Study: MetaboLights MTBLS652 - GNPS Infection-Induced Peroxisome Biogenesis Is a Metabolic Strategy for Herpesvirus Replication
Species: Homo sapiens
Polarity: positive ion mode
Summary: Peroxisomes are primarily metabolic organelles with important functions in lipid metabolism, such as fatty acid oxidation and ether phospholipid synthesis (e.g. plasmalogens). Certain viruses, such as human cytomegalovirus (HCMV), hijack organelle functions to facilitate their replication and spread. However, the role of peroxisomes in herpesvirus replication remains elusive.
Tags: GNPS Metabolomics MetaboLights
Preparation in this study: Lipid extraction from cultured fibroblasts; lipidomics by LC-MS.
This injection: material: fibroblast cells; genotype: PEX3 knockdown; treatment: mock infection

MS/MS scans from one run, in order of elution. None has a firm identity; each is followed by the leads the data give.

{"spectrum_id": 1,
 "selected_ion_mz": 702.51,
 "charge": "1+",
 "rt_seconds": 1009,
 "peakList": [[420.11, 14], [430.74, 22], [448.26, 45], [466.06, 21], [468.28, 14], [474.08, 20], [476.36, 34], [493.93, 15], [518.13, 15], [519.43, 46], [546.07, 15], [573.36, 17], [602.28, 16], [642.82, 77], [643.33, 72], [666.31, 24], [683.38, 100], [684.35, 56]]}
Best ion formula, uncertain: C38H73NO8P+.

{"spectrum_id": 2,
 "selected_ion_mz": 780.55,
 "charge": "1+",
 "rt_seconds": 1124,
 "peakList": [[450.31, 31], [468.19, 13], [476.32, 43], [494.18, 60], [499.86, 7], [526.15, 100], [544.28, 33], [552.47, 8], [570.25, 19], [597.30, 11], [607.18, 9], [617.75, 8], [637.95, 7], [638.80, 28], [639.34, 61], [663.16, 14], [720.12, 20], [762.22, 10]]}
Best ion formula, uncertain: C44H79NO8P+.

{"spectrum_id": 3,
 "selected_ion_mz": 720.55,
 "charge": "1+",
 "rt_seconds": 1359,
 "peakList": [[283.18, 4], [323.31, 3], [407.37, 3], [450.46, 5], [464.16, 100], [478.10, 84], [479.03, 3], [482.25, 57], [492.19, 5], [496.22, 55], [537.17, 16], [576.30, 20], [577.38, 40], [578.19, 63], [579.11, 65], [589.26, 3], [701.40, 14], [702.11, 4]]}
Best ion formula, uncertain: C39H79NO8P+. This scan alone may not settle the call.
